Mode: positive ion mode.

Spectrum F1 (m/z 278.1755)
SHORT (below 8%): [158.081 [C7H12NO3+], 160.112 [C11H14N+], 218.117 [C13H16NO2+ loss of C3H8O], 232.133 [C14H18NO2+ loss of C2H6O], 234.148 [C14H20NO2+ loss of C2H4O], 246.113, 260.093, 260.130, 260.166]
TALL (above 33% of base peak): [278.176 [C16H24NO3+ precursor]]
-> Ion formula probably C16H24NO3+. It comes off at 43 s.

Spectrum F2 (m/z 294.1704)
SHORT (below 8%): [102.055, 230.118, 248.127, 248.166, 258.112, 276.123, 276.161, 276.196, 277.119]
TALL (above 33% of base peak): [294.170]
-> The ion is C16H24NO4+. A better scan would help confirm this. It comes off at 43 s.

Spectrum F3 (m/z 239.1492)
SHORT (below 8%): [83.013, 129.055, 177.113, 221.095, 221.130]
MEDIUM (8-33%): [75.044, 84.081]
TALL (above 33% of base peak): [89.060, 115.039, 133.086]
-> Fragments with one fitting formula: 133.086 C6H13O3+, 89.060 C4H9O2+, 84.081 C5H10N+, 75.044 C3H7O2+. Possible markers: 133.086 (polyethylene glycol unit), 89.060 (polyethylene glycol unit). It comes off at 44 s.

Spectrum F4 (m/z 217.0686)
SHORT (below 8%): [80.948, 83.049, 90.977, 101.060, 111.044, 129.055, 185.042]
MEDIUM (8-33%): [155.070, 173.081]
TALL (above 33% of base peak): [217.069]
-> Ion formula probably C7H14NaO6+. A better scan would help confirm this. It comes off at 48 s.

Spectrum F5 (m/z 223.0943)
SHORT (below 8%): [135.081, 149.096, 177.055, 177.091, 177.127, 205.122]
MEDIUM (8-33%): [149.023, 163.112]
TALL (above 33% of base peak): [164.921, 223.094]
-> Ion formula probably C10H16NaO4+. The call may need more than this one scan. It comes off at 50 s.

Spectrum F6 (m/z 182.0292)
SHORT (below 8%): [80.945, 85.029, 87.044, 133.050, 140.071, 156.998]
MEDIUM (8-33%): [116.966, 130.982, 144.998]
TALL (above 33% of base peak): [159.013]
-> Reads as inorganic or metal-containing ion. A better scan would help confirm this. It comes off at 51 s.

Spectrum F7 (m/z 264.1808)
SHORT (below 8%): [218.119, 223.095, 229.108, 246.114, 246.152]
MEDIUM (8-33%): [111.044 [C6H7O2+], 129.055 [C6H9O3+], 147.065 [C6H11O4+], 247.118]
TALL (above 33% of base peak): [101.060 [C5H9O2+]]
-> Ion formula probably C12H26NO5+. It comes off at 52 s.

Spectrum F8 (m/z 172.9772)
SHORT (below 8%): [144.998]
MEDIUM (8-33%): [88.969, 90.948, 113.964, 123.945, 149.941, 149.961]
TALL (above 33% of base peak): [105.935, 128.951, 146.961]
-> Reads as inorganic or metal-containing ion. It comes off at 53 s.

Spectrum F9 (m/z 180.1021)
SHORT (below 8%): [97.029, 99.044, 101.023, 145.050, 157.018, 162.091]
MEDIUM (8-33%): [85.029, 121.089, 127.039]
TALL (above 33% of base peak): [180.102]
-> Losses from the precursor: H2O to 162.091. Fragments with one fitting formula: 99.044 C5H7O2+, 97.029 C5H5O2+, 85.029 C4H5O2+. It comes off at 54 s.

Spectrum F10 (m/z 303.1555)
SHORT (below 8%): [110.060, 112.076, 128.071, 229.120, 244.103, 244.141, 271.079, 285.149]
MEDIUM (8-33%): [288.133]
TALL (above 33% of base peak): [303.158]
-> Fragments with one fitting formula: 128.071 C6H10NO2+, 112.076 C6H10NO+, 110.060 C6H8NO+. It comes off at 55 s.

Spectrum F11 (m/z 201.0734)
SHORT (below 8%): [183.101]
MEDIUM (8-33%): [83.049 [C5H7O+], 147.065 [C6H11O4+ loss of CH3NaO], 201.073 [C7H14NaO5+ precursor]]
TALL (above 33% of base peak): [101.060 [C5H9O2+], 111.044 [C6H7O2+ loss of CH7NaO3], 129.055 [C6H9O3+ loss of CH5NaO2]]
-> Likely formula C7H14O5 ([M+Na]+, ion C7H14NaO5+). A better scan would help confirm this. It comes off at 56 s.

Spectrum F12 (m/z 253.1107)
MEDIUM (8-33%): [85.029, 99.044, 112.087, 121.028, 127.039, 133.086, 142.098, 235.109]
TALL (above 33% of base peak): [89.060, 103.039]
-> Fragments with one fitting formula: 142.098 C6H12N3O+, 133.086 C6H13O3+, 112.087 C5H10N3+, 103.039 C4H7O3+, 89.060 C4H9O2+. Possible markers: 89.060 (polyethylene glycol unit). Ranked ion formulas (unconfirmed): C10H21O5S+ (74% of fragment height). It comes off at 57 s.

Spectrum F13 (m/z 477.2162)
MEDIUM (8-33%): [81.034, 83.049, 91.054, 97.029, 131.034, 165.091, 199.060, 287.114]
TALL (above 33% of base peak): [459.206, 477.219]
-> Losses from the precursor: H2O to 459.206. Fragments with one fitting formula: 165.091 C10H13O2+, 131.034 C5H7O4+, 97.029 C5H5O2+, 91.054 C7H7+, 83.049 C5H7O+, 81.034 C5H5O+. Possible markers: 91.054 (benzyl or tropylium). Ranked ion formulas (unconfirmed): C23H33N4O5S+ (95% of fragment height). It comes off at 58 s.

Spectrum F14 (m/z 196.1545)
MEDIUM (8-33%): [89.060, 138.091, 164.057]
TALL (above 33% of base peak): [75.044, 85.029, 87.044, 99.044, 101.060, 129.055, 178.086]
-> Ion formula probably C8H22NO4+. It comes off at 59 s.

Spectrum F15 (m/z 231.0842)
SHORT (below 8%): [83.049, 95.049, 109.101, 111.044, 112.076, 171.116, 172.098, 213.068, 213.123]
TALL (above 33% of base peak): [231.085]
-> Ion formula probably C8H16NaO6+. A better scan would help confirm this. It comes off at 60 s.

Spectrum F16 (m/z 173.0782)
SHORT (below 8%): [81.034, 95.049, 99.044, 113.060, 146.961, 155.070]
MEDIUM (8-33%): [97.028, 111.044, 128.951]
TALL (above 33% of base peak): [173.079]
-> Ion formula probably C6H14NaO4+. It comes off at 60 s.

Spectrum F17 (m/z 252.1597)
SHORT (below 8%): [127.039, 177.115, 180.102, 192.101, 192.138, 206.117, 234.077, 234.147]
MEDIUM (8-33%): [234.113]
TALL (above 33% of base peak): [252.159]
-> The ion is C14H22NO3+. Another ion of the same compound would help confirm this. It comes off at 61 s.

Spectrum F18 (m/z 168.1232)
SHORT (below 8%): [107.070 [C4H11O3+ loss of C2H7NO], 126.055, 144.998]
MEDIUM (8-33%): [133.086 [C6H13O3+ loss of H2O + NH3]]
TALL (above 33% of base peak): [89.060 [C4H9O2+ loss of C2H9NO2], 151.097 [C6H15O4+ loss of NH3]]
-> [M+NH4]+ of C6H14O4, probably Triethylene glycol, OCCOCCOCCO. Likely class: Organooxygen compounds. It comes off at 62 s.
Chance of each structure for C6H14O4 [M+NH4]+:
Triethylene glycol, OCCOCCOCCO (81%)
none of these (19%)

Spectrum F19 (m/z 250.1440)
SHORT (below 8%): [115.075 [C6H11O2+], 126.055 [C6H8NO2+], 129.055 [C6H9O3+], 204.102 [C12H14NO2+ loss of C2H6O], 232.135]
MEDIUM (8-33%): [111.044 [C6H7O2+], 143.070 [C7H11O3+], 161.081, 232.097]
TALL (above 33% of base peak): [250.144 [C14H20NO3+ precursor]]
-> Ion formula probably C14H20NO3+. It comes off at 64 s.

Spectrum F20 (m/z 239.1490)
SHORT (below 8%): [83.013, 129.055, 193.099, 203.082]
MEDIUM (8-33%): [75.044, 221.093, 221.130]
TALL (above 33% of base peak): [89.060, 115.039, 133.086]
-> Ranked ion formulas (unconfirmed): C10H23O6+ (70% of fragment height). If right, neutral C10H22O6, [M+H]+. Under C10H23O6+: fragment formulas: 133.086 C6H13O3+, 129.055 C6H9O3+, 115.039 C5H7O3+, 89.060 C4H9O2+, 83.013 C4H3O2+, 75.044 C3H7O2+. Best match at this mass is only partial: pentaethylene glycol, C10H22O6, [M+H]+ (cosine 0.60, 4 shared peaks). It comes off at 66 s.

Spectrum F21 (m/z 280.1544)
SHORT (below 8%): [111.044 [C6H7O2+], 216.102 [C13H14NO2+ loss of C2H8O2], 220.096 [C12H14NO3+ loss of C3H8O], 220.134 [C13H18NO2+ loss of C2H4O2], 234.110, 234.148 [C14H20NO2+ loss of CH2O2], 262.106, 262.145, 263.104]
TALL (above 33% of base peak): [280.155 [C15H22NO4+ precursor]]
-> The ion is C15H22NO4+. It comes off at 67 s.

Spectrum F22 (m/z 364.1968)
SHORT (below 8%): [83.049 [C5H7O+], 311.076, 329.160 [C16H25O7+ loss of H2O + NH3], 346.136]
MEDIUM (8-33%): [101.060 [C5H9O2+], 183.102 [C10H15O3+]]
TALL (above 33% of base peak): [111.044 [C6H7O2+], 129.055 [C6H9O3+], 147.065 [C6H11O4+], 201.112 [C10H17O4+]]
-> [M+NH4]+ of C16H26O8; a weak lead is 6-[4-(5-carboxypentanoyloxy)butoxy]-6-oxohexanoic acid, O=C(O)CCCCC(=O)OCCCCOC(=O)CCCCC(=O)O or something close to it. Likely class: Carboxylic acids and derivatives. It comes off at 67 s.
Chance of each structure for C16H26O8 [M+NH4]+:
6-[4-(5-carboxypentanoyloxy)butoxy]-6-oxohexanoic acid, O=C(O)CCCCC(=O)OCCCCOC(=O)CCCCC(=O)O (40%)
6-[3-(5-carboxypentanoyloxy)butoxy]-6-oxohexanoic acid, CC(CCOC(=O)CCCCC(=O)O)OC(=O)CCCCC(=O)O (15%)
none of these (45%)

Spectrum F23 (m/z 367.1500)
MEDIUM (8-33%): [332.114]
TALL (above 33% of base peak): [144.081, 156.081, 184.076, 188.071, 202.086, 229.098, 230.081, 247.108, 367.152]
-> Losses from the precursor: H2O + NH3 to 332.114. Ranked ion formulas (unconfirmed): C17H23N2O7+ (89% of fragment height). If right, neutral C17H22N2O7, [M+H]+. Under C17H23N2O7+: assigned ions: 332.114 C17H18NO6+, 247.108 C13H15N2O3+, 230.081 C13H12NO3+, 229.098 C13H13N2O2+, 202.086 C12H12NO2+, 188.071 C11H10NO2+, 184.076 C12H10NO+, 156.081 C11H10N+, 144.081 C10H10N+. It comes off at 69 s.

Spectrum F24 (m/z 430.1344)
MEDIUM (8-33%): [303.087 [C16H15O6+], 331.118]
TALL (above 33% of base peak): [331.081 [C17H15O7+ loss of CH9NO4], 349.093 [C17H17O8+ loss of CH7NO3], 367.102 [C17H19O9+ loss of CH5NO2], 377.087 [C18H17O9+ loss of 2 H2O + NH3], 377.125, 395.095, 395.138, 413.105]
-> Likely formula C18H20O11 ([M+NH4]+, ion C18H24NO11+). It comes off at 69 s.

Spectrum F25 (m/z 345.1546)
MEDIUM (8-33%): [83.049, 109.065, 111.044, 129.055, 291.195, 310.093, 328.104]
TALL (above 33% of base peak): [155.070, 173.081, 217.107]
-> The ion at 173.081 would be the monomer if this is a proton-bound dimer. Ranked ion formulas (unconfirmed): C16H25O8+ (70% of fragment height). If right, neutral C16H24O8, [M+H]+. Under C16H25O8+: fragments: 217.107 C10H17O5+, 173.081 C8H13O4+, 155.070 C8H11O3+, 129.055 C6H9O3+, 111.044 C6H7O2+, 109.065 C7H9O+, 83.049 C5H7O+. It comes off at 70 s.

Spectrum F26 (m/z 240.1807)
SHORT (below 8%): [223.109]
MEDIUM (8-33%): [99.044 [C5H7O2+], 103.039 [C4H7O3+], 111.044 [C6H7O2+], 133.086, 222.075, 222.110, 222.147]
TALL (above 33% of base peak): [89.060 [C4H9O2+], 195.123 [C8H19O5+ loss of C2H7N]]
-> Likely formula C10H22O5 ([M+NH4]+, ion C10H26NO5+). Likely class: Organooxygen compounds. It comes off at 71 s.
Chance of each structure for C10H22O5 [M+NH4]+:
3,6,9,12-Tetraoxatetradecan-1-ol, CCOCCOCCOCCOCCO (43%)
none of these (57%)

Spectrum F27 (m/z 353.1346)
SHORT (below 8%): [307.092]
MEDIUM (8-33%): [289.118 [C15H17N2O4+ loss of CH2O2 + H2O], 307.129 [C15H19N2O5+ loss of CH2O2], 317.112, 318.097 [C16H16NO6+ loss of H2O + NH3], 335.087, 336.113, 336.155]
TALL (above 33% of base peak): [335.124 [C16H19N2O6+ loss of H2O], 353.135 [C16H21N2O7+ precursor]]
-> Ion formula probably C16H21N2O7+. It comes off at 72 s.

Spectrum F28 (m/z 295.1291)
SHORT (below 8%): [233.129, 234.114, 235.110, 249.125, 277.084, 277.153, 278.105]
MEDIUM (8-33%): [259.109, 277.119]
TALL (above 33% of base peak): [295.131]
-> Losses from the precursor: H2O to 277.119, 2 H2O to 259.109. Ranked ion formulas (unconfirmed): C14H19N2O5+ (38% of fragment height). If right, neutral C14H18N2O5, [M+H]+. Under C14H19N2O5+: fragment formulas: 277.119 C14H17N2O4+, 233.129 C13H17N2O2+. It comes off at 78 s.

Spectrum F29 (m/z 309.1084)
SHORT (below 8%): [245.096, 255.077 [C14H11N2O3+ loss of 3 H2O], 263.104 [C13H15N2O4+ loss of CH2O2], 273.122, 292.081 [C14H14NO6+ loss of NH3], 292.120]
MEDIUM (8-33%): [273.087 [C14H13N2O4+ loss of 2 H2O]]
TALL (above 33% of base peak): [291.098 [C14H15N2O5+ loss of H2O], 291.134, 309.109 [C14H17N2O6+ precursor]]
-> Likely formula C14H16N2O6 ([M+H]+, ion C14H17N2O6+). It comes off at 82 s.

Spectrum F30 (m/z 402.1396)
MEDIUM (8-33%): [183.102 [C10H15O3+], 367.103 [C17H19O9+ loss of H2O + NH3]]
TALL (above 33% of base peak): [101.060 [C5H9O2+], 111.044 [C6H7O2+], 112.047, 129.055 [C6H9O3+], 130.058, 147.065 [C6H11O4+], 201.112 [C10H17O4+], 202.116]
-> Likely formula C17H20O10 ([M+NH4]+, ion C17H24NO10+). It comes off at 84 s.

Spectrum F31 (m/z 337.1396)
SHORT (below 8%): [101.060 [C5H9O2+], 273.121 [C12H19NO6+•], 291.097 [C14H15N2O5+ loss of C2H6O], 291.133, 319.164]
MEDIUM (8-33%): [301.117, 319.092, 319.129 [C16H19N2O5+ loss of H2O], 320.118]
TALL (above 33% of base peak): [337.140 [C16H21N2O6+ precursor]]
-> The ion is C16H21N2O6+. A better scan would help confirm this. It comes off at 85 s.

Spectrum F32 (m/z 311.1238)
SHORT (below 8%): [276.087 [C14H14NO5+ loss of H2O + NH3]]
MEDIUM (8-33%): [136.076 [C8H10NO+], 247.106, 248.091 [C13H14NO4+ loss of CH5NO2], 265.119 [C13H17N2O4+ loss of CH2O2], 275.102 [C14H15N2O4+ loss of 2 H2O], 293.155, 294.098]
TALL (above 33% of base peak): [293.113 [C14H17N2O5+ loss of H2O], 311.124 [C14H19N2O6+ precursor]]
-> Likely formula C14H18N2O6 ([M+H]+, ion C14H19N2O6+). It comes off at 89 s.

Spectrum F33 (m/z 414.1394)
MEDIUM (8-33%): [287.092 [C16H15O5+], 315.087 [C17H15O6+ loss of CH9NO4], 315.124, 343.082 [C18H15O7+ loss of H9NO3], 361.133]
TALL (above 33% of base peak): [333.099, 351.110, 361.091, 379.102 [C18H19O9+ loss of H2O + NH3], 397.116]
-> Likely formula C18H20O10 ([M+NH4]+, ion C18H24NO10+). It comes off at 91 s.

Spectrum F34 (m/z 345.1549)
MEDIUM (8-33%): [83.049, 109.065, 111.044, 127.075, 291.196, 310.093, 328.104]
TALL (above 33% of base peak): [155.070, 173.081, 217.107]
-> The ion at 173.081 would be the monomer if this is a proton-bound dimer. Ranked ion formulas (unconfirmed): C16H25O8+ (73% of fragment height). If right, neutral C16H24O8, [M+H]+. Under C16H25O8+: fragment formulas: 217.107 C10H17O5+, 173.081 C8H13O4+, 155.070 C8H11O3+, 127.075 C7H11O2+, 111.044 C6H7O2+, 109.065 C7H9O+, 83.049 C5H7O+. It comes off at 91 s.

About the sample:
Source given for the study: environmental samples
Acquired on: Q Exactive
Study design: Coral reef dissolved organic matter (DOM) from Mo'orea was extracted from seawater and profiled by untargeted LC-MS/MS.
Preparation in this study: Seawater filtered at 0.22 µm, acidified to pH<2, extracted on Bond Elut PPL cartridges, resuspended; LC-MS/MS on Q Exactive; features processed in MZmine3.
Method: Q Exactive LC-MS/MS, PPL extract
Setting: coral reef, Mo'orea
Material: seawater DOM (PPL extract)
Project: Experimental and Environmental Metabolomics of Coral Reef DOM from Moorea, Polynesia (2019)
